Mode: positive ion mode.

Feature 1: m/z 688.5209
85.101 5 C6H13+
89.060 28 C4H9O2+
99.114 6
117.089 4
131.070 7 C6H11O3+
133.086 22 C6H13O3+
166.090 4
171.014 16 C3H7O8+
177.111 11 C8H17O4+
257.244 4
265.170 5
301.273 5 C18H37O3+
303.233 12 C20H31O2+
589.437 7
671.496 16 C34H71O12+ loss of NH3
672.504 8
685.411 4
688.523 100 C34H74NO12+ precursor
Assignment: C34H74NO12+; most likely C34H70O12 as [M+NH4]+. No structure assigned. Observed at 6.6 min.
Possible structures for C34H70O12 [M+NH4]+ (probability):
  CCCCCCCCCCCCOCCOCCOCCOCCOCCOCCOCCOCCOCCOCCOCCO 0.38
  CCCCCCCCCOCCOCCOCCOCCOCCOCCOCCOCCOCCOCCOCCOCCC 0.10
  not listed 0.52

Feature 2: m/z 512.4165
85.102 10
87.044 10 C4H7O2+
89.057 23
113.132 9 C8H17+
117.088 7
133.087 43 C6H13O3+
134.084 9
167.156 7
177.111 12 C8H17O4+
221.144 12
257.248 14 C16H33O2+
283.180 7
327.203 20
328.201 9
495.391 100 C26H55O8+ loss of NH3
496.392 51
509.310 10
512.417 63 C26H58NO8+ precursor
Assignment: Tentative composition C26H58NO8+. This scan alone may not settle the call. Observed at 6.6 min.
Possible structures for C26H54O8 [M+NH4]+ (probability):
  Dodecylheptaglycol, CCCCCCCCCCCCOCCOCCOCCOCCOCCOCCOCCO 0.24
  not listed 0.76

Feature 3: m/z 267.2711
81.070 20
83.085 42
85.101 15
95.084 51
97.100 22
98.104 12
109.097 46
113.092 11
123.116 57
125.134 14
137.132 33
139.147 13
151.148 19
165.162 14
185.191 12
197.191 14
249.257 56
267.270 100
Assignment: No annotation. Observed at 6.6 min.

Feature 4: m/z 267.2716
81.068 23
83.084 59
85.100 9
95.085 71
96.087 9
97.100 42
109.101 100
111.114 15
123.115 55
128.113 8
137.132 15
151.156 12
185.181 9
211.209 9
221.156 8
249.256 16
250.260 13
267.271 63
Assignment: Not annotated. Observed at 6.6 min.

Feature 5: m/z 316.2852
81.069 4
83.084 6
95.083 4
97.101 3
111.117 3
141.127 15 C9H17O+ loss of C9H21NO2
142.129 3
151.149 2
169.159 3
245.229 5
246.230 3
253.254 4
263.239 7
281.248 8 C18H33O2+ loss of H2O + NH3
282.246 2
299.258 100 C18H35O3+ loss of NH3
300.261 20
301.265 3
Assignment: Tentative composition C18H38NO3+. This ion alone may not settle the call. Observed at 6.7 min.

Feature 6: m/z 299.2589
81.069 7 C6H9+
83.085 8 C6H11+
95.085 7 C7H11+
97.101 14 C7H13+
107.085 4 C8H11+ loss of C10H24O3
109.100 6 C8H13+ loss of C10H22O3
111.116 8 C8H15+ loss of C10H20O3
123.117 10 C9H15+ loss of C9H20O3
125.132 5 C9H17+ loss of C9H18O3
141.128 29 C9H17O+ loss of C9H18O2
235.243 4 C17H31+ loss of CH2O2 + H2O
245.227 12 C18H29+ loss of 3 H2O
253.253 22 C17H33O+ loss of CH2O2
263.239 18
264.241 3
281.248 17 C18H33O2+ loss of H2O
282.250 4
299.259 100 C18H35O3+ precursor
Assignment: C18H35O3+; most likely C18H34O3 as [M+H]+. No structure assigned. Class: Fatty Acyls. Observed at 6.7 min.
Possible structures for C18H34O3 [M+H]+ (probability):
  10-Oxooctadecanoic acid, CCCCCCCCC(=O)CCCCCCCCC(=O)O 0.26
  FA 18:1+1O, CCCCCCCCC1OC1CCCCCCCC(=O)O 0.05
  not listed 0.69

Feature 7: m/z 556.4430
87.046 7
89.059 48 C4H9O2+
117.088 12
133.085 57 C6H13O3+
147.120 8
177.111 18 C8H17O4+
215.155 7
227.198 16
242.283 17 C16H36N+
283.269 8
371.230 7
493.284 9
539.357 9
539.413 43 C28H59O9+ loss of NH3
540.419 15
541.391 7
553.300 22
556.441 100 C28H62NO9+ precursor
Assignment: Tentative composition C28H62NO9+. Class: Organooxygen compounds. Observed at 6.6 min.

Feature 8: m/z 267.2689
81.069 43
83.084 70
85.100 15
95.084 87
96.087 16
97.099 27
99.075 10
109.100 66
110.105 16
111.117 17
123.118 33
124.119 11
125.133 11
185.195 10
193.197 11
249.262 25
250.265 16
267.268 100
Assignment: Tentative composition C18H35O+. May be an in-source fragment. Observed at 6.7 min.

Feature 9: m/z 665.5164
171.013 2
253.216 3
321.240 33 C20H33O3+
322.244 9
325.276 4
367.264 100 C25H35O2+
368.268 28
369.263 4
487.306 3
547.333 3
607.350 4
643.586 4
663.417 3
663.448 3
Assignment: Tentative composition C43H69O5+. Observed at 6.6 min.

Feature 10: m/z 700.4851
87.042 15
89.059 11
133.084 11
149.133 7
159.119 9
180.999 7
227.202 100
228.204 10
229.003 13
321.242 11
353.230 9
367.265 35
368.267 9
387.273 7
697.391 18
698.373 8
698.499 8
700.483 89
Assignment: The ion is C34H70NO13+. This scan alone may not settle the call. Observed at 6.7 min.

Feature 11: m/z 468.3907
89.060 40
93.072 7
97.100 9 C7H13+
99.114 10
113.135 7
133.084 35
177.114 10
205.191 9
227.201 7 C14H27O2+
257.246 9 C16H33O2+
283.181 12
301.273 7
345.251 7
451.297 7
451.360 100 C24H51O7+ loss of NH3
452.370 23
453.385 7
468.390 43 C24H54NO7+ precursor
Assignment: C24H54NO7+; most likely C24H50O7 as [M+NH4]+. No structure assigned. This scan alone may not settle the call. Observed at 6.6 min.
Possible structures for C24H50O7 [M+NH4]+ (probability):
  Hexaethylene glycol monododecyl ether, CCCCCCCCCCCCOCCOCCOCCOCCOCCOCCO 0.27
  not listed 0.73

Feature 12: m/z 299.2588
81.069 10 C6H9+
83.085 9 C6H11+
95.085 7 C7H11+
97.100 11 C7H13+
107.086 5 C8H11+ loss of C10H24O3
109.101 7 C8H13+ loss of C10H22O3
111.116 9 C8H15+ loss of C10H20O3
123.117 8 C9H15+ loss of C9H20O3
125.132 5 C9H17+ loss of C9H18O3
141.127 31 C9H17O+ loss of C9H18O2
179.143 4
245.227 12 C18H29+ loss of 3 H2O
253.254 23
254.256 4
263.237 17 C18H31O+ loss of 2 H2O
281.247 19 C18H33O2+ loss of H2O
282.251 4
299.259 100 C18H35O3+ precursor
Assignment: C18H35O3+; most likely C18H34O3 as [M+H]+. No structure assigned. Observed at 6.7 min.
Possible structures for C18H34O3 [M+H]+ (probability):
  10-Oxooctadecanoic acid, CCCCCCCCC(=O)CCCCCCCCC(=O)O 0.26
  FA 18:1+1O, CCCCCCCCC1OC1CCCCCCCC(=O)O 0.05
  not listed 0.69

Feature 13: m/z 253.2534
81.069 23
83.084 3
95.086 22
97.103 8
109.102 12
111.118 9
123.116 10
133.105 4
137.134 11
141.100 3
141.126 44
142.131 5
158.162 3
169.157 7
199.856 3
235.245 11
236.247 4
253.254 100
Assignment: Formula candidates: C17H33O+ 0.94. Under C17H33O+: fragment formulas: 169.157 C11H21O+, 141.126 C9H17O+, 123.116 C9H15+, 111.118 C8H15+, 109.102 C8H13+, 95.086 C7H11+, 81.069 C6H9+. Observed at 6.7 min.

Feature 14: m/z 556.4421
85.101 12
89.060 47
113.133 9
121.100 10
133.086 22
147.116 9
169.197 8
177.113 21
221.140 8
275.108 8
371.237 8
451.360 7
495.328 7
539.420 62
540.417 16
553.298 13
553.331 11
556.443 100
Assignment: C28H62NO9+; most likely C28H58O9 as [M+NH4]+. No structure assigned. Observed at 6.6 min.

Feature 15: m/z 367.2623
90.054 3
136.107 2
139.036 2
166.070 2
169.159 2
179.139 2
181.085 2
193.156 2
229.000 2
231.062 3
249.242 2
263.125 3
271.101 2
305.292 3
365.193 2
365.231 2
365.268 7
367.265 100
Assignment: By mass alone: 169.159 C11H21O+. Observed at 6.7 min.

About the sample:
Organism or sample type: Homo sapiens
MS platform: maXis
Study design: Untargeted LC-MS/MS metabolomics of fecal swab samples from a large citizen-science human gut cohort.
Clinical group: healthy
Extract: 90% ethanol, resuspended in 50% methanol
Material: feces
Title: AmericanGut3K dataset
